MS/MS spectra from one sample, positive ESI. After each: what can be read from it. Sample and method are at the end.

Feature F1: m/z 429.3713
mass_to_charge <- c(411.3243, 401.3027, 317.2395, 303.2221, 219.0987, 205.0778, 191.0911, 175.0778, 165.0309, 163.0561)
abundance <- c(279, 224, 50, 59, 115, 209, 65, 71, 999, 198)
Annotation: Composition C29H49O2+; not identified further. A better scan would help confirm this. Some main peaks are unassigned, so the spectrum may be mixed. tR 15.8 min.

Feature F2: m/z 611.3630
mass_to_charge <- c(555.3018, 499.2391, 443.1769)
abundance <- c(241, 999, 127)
assignment <- c("C36H44O3P+", "C32H36O3P+", "C28H28O3P+")
Annotation: Tentative composition C40H52O3P+. tR 15.8 min.
Chance of each structure for C40H51O3P [M+H]+: CC(C)(C)c1ccc(OP(Oc2ccc(-c3ccccc3)cc2)Oc2ccc(C(C)(C)C)cc2C(C)(C)C)c(C(C)(C)C)c1 (in silico), p=0.10; none of these, p=0.90

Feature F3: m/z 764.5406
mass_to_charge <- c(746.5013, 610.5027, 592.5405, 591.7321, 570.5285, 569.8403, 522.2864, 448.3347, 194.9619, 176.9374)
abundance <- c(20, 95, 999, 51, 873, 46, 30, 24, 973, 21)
assignment <- c(NA, "C36H68NO6+", "C34H75NO4P+", NA, NA, NA, NA, NA, NA, NA)
Annotation: Tentative composition C40H79NO10P+. A better scan would help confirm this. tR 15.8 min.

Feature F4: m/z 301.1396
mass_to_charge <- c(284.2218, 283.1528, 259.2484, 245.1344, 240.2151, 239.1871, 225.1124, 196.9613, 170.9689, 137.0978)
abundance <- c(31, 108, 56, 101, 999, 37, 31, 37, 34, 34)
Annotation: Tentative composition C16H22NaO4+. A better scan would help confirm this. tR 15.9 min.

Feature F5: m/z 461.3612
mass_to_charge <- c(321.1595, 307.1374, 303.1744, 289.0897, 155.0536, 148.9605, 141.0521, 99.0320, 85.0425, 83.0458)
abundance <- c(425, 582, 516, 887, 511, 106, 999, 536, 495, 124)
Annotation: Composition C29H49O4+; not identified further. A better scan would help confirm this. Some main peaks are unassigned, so the spectrum may be mixed. tR 16.0 min.

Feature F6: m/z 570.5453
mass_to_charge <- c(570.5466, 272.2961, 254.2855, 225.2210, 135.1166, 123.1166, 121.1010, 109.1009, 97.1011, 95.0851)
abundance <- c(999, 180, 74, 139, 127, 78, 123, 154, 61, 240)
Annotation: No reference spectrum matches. Formula: undetermined. By mass alone: 135.1166 C10H15+, 123.1166 C9H15+, 121.1010 C9H13+, 109.1009 C8H13+, 97.1011 C7H13+, 95.0851 C7H11+. tR 16.1 min.

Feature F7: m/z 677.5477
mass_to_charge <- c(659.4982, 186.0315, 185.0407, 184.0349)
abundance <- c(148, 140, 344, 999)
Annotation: Likely inorganic or metal-containing ion. A better scan would help confirm this. tR 16.1 min.

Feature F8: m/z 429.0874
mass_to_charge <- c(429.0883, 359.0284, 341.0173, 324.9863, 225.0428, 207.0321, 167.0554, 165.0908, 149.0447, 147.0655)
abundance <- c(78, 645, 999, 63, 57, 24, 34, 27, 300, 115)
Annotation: Likely siloxane background ion. tR 16.2 min.

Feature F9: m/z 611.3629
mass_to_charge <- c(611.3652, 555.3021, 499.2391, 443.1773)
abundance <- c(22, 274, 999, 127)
assignment <- c("precursor", "C36H44O3P+", "C32H36O3P+", "C28H28O3P+")
Annotation: Tentative composition C40H52O3P+. tR 16.3 min.
Chance of each structure for C40H51O3P [M+H]+: CC(C)(C)c1ccc(OP(Oc2ccc(-c3ccccc3)cc2)Oc2ccc(C(C)(C)C)cc2C(C)(C)C)c(C(C)(C)C)c1 (in silico), p=0.10; none of these, p=0.90

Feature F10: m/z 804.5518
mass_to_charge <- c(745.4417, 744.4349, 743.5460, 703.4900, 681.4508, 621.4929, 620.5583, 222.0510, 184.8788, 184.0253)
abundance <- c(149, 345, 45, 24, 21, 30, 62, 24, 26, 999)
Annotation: Composition C46H79NO8P+; not identified further. A better scan would help confirm this. tR 16.4 min.

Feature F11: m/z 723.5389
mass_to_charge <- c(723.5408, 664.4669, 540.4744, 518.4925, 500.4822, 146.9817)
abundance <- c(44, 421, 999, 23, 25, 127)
assignment <- c("precursor", "C36H68NNaO6P+", "C34H63NNaO2+", NA, NA, "C2H5NaO4P+")
Annotation: A weak lead: SM 34:2;O2, C39H77N2O6P, [M+Na]+. tR 16.4 min.

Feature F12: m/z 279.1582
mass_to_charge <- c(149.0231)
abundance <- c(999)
assignment <- c("C8H5O3+")
Annotation: C16H23O4+; most likely C16H22O4 as [M+H]+. No structure assigned. tR 16.4 min.
Chance of each structure for C16H22O4 [M+H]+: Dibutyl phthalate, CCCCOC(=O)c1ccccc1C(=O)OCCCC, p=0.27; Diisobutyl phthalate, CC(C)COC(=O)c1ccccc1C(=O)OCC(C)C, p=0.08; Octyl hydrogen phthalate, CCCCCCCCOC(=O)c1ccccc1C(=O)O, p=0.07; none of these, p=0.58

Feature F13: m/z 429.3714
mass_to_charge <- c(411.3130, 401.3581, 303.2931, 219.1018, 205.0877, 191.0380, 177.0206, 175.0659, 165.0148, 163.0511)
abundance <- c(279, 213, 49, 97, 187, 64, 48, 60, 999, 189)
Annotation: Composition C29H49O2+; not identified further. A better scan would help confirm this. Some main peaks are unassigned, so the spectrum may be mixed. tR 16.6 min.

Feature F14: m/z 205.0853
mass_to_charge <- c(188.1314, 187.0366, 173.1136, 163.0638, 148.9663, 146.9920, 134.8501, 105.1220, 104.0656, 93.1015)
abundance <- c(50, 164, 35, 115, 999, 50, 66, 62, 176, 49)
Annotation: Tentative composition C12H13O3+. A better scan would help confirm this. Some main peaks are unassigned, so the spectrum may be mixed. tR 16.7 min.

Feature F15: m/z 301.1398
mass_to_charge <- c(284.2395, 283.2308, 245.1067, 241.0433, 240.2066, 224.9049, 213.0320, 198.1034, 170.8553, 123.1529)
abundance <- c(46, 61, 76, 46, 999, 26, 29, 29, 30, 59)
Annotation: Composition C16H22NaO4+; not identified further. Another ion of the same compound would help confirm this. tR 16.8 min.

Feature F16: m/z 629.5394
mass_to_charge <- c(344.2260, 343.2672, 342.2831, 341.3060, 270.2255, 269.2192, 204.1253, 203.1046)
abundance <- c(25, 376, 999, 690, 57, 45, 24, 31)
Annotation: Tentative composition C41H71O4+. What was isolated is the M+2 isotope of that ion. tR 17.0 min.

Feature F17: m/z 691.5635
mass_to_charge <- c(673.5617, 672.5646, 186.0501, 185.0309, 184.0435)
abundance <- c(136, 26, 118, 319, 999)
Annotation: Likely inorganic or metal-containing ion. A better scan would help confirm this. tR 17.1 min.

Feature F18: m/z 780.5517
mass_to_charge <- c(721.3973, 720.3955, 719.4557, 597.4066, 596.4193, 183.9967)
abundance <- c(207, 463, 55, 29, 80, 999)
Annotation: Tentative composition C44H79NO8P+. A better scan would help confirm this. Some main peaks are unassigned, so the spectrum may be mixed. tR 17.2 min.

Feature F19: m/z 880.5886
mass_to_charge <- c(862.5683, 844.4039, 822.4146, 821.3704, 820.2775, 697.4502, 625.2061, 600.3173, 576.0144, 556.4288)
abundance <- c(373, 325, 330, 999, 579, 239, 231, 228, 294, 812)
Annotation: Tentative composition C45H87NO13P+. A better scan would help confirm this. tR 17.2 min.

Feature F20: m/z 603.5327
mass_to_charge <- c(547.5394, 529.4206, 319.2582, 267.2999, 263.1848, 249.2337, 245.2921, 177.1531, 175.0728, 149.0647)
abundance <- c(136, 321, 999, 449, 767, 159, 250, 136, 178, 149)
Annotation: Tentative composition C39H71O4+. Some main peaks are unassigned, so the spectrum may be mixed. tR 17.3 min.

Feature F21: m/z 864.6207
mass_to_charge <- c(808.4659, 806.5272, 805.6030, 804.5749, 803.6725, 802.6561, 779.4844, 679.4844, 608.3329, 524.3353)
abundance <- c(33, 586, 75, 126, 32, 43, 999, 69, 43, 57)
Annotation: Tentative composition C46H90NO11S+. A better scan would help confirm this. Some main peaks are unassigned, so the spectrum may be mixed. tR 17.4 min.

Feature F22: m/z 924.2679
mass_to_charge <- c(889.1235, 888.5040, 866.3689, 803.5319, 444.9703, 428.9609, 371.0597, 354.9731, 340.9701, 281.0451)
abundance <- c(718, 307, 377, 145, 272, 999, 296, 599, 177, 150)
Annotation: Likely siloxane background ion. A better scan would help confirm this. tR 17.4 min.

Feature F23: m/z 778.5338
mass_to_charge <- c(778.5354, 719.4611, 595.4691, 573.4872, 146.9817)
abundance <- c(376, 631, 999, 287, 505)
assignment <- c("precursor", "C39H69NaO8P+", NA, "C37H65O4+", "C2H5NaO4P+")
Annotation: Tentative composition C42H78NNaO8P+. tR 17.5 min.

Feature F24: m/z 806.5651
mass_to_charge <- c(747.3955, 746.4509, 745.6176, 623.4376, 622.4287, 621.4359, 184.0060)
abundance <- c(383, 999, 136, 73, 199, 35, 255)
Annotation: Composition C46H81NO8P+; not identified further. A better scan would help confirm this. Some main peaks are unassigned, so the spectrum may be mixed. tR 17.6 min.

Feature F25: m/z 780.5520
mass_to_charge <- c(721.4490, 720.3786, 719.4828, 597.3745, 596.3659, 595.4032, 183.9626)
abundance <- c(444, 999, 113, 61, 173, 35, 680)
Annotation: Tentative composition C44H79NO8P+. Some main peaks are unassigned, so the spectrum may be mixed. tR 17.7 min.

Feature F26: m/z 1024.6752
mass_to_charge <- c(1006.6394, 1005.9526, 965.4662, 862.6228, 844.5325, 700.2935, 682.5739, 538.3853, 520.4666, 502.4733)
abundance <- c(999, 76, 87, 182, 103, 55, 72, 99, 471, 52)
assignment <- c("C52H94O18+•", NA, NA, "C46H88NO13+", NA, NA, NA, NA, NA, NA)
Annotation: C52H98NO18+; most likely C52H97NO18 as [M+H]+. No structure assigned. A better scan would help confirm this. tR 17.7 min.
Chance of each structure for C52H97NO18 [M+H]+: CCCCCCCCCCCCCC=CC(O)C(COC1OC(CO)C(OC2OC(CO)C(OC3OC(CO)C(O)C(O)C3O)C(O)C2O)C(O)C1O)NC(=O)CCCCCCCCCCCCCCC, p=0.10; none of these, p=0.90

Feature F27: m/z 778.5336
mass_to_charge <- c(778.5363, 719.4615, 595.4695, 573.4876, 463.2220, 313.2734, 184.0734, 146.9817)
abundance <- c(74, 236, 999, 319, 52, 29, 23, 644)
assignment <- c("precursor", "C39H69NaO8P+", NA, "C37H65O4+", "C23H37NaO6P+", NA, NA, "C2H5NaO4P+")
Annotation: Tentative composition C42H78NNaO8P+. tR 17.9 min.

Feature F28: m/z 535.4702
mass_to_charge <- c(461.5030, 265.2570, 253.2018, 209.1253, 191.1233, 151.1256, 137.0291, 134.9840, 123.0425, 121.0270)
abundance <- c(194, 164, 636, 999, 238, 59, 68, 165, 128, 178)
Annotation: Composition C34H63O4+; not identified further. A better scan would help confirm this. Some main peaks are unassigned, so the spectrum may be mixed. tR 18.0 min.

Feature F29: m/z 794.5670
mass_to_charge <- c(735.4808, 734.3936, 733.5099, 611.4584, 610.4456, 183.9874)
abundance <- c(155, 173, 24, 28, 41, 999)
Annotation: Tentative composition C45H81NO8P+. tR 18.1 min.

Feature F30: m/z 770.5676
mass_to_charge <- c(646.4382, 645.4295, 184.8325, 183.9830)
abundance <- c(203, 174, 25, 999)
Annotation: Tentative composition C43H81NO8P+. A better scan would help confirm this. Some main peaks are unassigned, so the spectrum may be mixed. tR 18.1 min.

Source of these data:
Species: Homo sapiens
Instrument: LTQ Velos ETD
Run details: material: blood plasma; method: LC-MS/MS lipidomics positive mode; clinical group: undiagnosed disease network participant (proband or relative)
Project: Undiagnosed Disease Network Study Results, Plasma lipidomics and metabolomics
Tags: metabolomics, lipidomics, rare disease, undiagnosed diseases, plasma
